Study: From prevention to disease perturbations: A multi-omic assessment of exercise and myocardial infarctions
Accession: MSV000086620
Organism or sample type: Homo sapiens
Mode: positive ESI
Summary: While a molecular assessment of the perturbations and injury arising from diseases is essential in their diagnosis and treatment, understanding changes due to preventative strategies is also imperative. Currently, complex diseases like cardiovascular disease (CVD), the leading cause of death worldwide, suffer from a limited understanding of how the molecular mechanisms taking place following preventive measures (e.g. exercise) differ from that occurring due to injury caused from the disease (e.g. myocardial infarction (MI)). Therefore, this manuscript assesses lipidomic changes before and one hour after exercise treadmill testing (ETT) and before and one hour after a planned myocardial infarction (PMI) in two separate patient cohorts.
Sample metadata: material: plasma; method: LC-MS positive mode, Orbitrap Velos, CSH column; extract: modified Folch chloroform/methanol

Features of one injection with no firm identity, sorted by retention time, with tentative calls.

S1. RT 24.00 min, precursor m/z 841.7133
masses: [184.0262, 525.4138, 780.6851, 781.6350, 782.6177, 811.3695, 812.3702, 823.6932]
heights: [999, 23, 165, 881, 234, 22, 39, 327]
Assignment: Tentative composition C49H98N2O6P+. A better scan would help confirm this.

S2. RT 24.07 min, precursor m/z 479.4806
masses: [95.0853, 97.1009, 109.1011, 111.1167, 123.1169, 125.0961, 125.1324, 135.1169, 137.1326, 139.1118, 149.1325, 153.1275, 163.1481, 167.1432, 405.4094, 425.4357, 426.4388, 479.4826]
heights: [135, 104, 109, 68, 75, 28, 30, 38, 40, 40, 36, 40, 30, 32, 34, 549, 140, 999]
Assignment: Tentative composition C32H63O2+.
Peak formulas, by exact mass: 479.4826 C32H63O2+ (precursor); 425.4357 C28H57O2+; 405.4094 C28H53O+; 167.1432 C11H19O+; 163.1481 C12H19+; 153.1275 C10H17O+; 149.1325 C11H17+; 139.1118 C9H15O+; 137.1326 C10H17+; 135.1169 C10H15+; 125.1324 C9H17+; 125.0961 C8H13O+; 123.1169 C9H15+; 111.1167 C8H15+; 109.1011 C8H13+; 97.1009 C7H13+; 95.0853 C7H11+

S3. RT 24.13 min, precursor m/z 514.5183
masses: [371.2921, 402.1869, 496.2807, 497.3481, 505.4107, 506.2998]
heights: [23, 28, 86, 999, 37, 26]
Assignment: Tentative composition C32H68NO3+. This ion alone may not settle the call. Much of the strong signal is not assigned to this ion.

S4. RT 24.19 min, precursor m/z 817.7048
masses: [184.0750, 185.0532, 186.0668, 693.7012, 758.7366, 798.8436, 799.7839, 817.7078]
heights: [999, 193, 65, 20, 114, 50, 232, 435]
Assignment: Tentative composition C47H96N2O6P+. The selected precursor is its M+2 isotope peak.

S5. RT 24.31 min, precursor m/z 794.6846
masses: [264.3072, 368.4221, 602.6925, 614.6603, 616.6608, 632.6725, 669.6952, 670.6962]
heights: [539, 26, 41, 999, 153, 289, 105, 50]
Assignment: Probably HexCer 42:1;O2, C48H93NO8, as [M+H-H2O]+.
Peak formulas, by exact mass: 632.6725 C43H86NO+; 614.6603 C43H84N+

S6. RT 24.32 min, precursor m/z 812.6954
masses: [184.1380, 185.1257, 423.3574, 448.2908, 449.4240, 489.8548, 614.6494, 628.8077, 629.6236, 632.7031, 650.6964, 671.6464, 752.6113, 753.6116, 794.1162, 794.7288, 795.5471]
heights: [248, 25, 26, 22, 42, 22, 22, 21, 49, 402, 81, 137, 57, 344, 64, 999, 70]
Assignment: Tentative composition C48H94NO8+.

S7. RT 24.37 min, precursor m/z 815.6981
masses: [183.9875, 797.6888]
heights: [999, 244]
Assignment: Tentative composition C47H96N2O6P+.

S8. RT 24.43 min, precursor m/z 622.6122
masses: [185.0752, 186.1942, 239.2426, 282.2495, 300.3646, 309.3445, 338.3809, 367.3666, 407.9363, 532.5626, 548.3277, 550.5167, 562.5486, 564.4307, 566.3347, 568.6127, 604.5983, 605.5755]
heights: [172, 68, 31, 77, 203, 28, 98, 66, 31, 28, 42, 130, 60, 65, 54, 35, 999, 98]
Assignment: Tentative composition C40H80NO3+.

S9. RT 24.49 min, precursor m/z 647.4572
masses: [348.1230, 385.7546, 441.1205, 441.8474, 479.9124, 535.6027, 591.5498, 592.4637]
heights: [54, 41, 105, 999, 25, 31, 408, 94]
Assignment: Ion formula C42H64O3P+; adduct and structure open. A better scan would help confirm this. Much of the strong signal is not assigned to this ion.

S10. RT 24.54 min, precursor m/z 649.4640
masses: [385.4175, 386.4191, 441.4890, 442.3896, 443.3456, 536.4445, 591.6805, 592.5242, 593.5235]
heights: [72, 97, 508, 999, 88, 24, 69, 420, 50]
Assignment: Ion formula C42H64O3P+; adduct and structure open. The selected precursor is its M+2 isotope peak.

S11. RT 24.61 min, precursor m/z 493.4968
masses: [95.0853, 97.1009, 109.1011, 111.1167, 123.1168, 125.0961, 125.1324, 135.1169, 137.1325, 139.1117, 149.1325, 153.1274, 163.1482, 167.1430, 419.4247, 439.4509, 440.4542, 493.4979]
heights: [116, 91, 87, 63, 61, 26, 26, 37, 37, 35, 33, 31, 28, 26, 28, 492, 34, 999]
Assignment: Tentative composition C33H65O2+. A better scan would help confirm this.
Peak formulas, by exact mass: 493.4979 C33H65O2+ (precursor); 439.4509 C29H59O2+; 419.4247 C29H55O+; 167.1430 C11H19O+; 163.1482 C12H19+; 153.1274 C10H17O+; 149.1325 C11H17+; 139.1117 C9H15O+; 137.1325 C10H17+; 135.1169 C10H15+; 125.1324 C9H17+; 125.0961 C8H13O+; 123.1168 C9H15+; 111.1167 C8H15+; 109.1011 C8H13+; 97.1009 C7H13+; 95.0853 C7H11+

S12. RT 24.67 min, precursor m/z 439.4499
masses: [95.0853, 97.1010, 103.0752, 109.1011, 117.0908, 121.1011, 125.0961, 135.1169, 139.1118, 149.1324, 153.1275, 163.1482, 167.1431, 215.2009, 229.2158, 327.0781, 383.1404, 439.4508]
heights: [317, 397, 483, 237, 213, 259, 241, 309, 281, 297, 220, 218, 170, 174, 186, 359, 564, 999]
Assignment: Likely formula C29H58O2 ([M+H]+, ion C29H59O2+). Likely class: Fatty Acyls.
Peak formulas, by exact mass: 439.4508 C29H59O2+ (precursor); 229.2158 C14H29O2+; 215.2009 C13H27O2+; 167.1431 C11H19O+; 163.1482 C12H19+; 153.1275 C10H17O+; 149.1324 C11H17+; 139.1118 C9H15O+; 135.1169 C10H15+; 125.0961 C8H13O+; 121.1011 C9H13+; 117.0908 C6H13O2+; 109.1011 C8H13+; 103.0752 C5H11O2+; 97.1010 C7H13+; 95.0853 C7H11+
Chance of each structure for C29H58O2 [M+H]+: 0.24 Methyl octacosanoate, CCCCCCCCCCCCCCCCCCCCCCCCCCCC(=O)OC; 0.04 ethyl heptacosanoate, CCCCCCCCCCCCCCCCCCCCCCCCCCC(=O)OCC; 0.04 pentyl tetracosanoate, CCCCCCCCCCCCCCCCCCCCCCCC(=O)OCCCCC; 0.68 something else

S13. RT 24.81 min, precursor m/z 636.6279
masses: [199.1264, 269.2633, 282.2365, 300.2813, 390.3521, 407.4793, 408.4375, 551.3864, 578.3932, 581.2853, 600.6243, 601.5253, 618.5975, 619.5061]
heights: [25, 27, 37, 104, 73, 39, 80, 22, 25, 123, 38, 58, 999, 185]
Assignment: Tentative composition C41H82NO3+.

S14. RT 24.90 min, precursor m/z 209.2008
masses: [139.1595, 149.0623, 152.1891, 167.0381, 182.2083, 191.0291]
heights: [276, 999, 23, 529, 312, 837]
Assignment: Ion formula C13H25N2+; adduct and structure open. A better scan would help confirm this. Much of the strong signal is not assigned to this ion.

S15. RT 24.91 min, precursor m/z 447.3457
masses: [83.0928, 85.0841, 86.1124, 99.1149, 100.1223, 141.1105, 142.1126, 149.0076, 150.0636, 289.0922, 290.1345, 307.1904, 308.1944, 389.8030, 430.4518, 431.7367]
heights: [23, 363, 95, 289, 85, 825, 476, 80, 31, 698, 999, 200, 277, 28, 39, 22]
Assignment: Tentative composition C28H47O4+. A better scan would help confirm this. Much of the strong signal is not assigned to this ion.
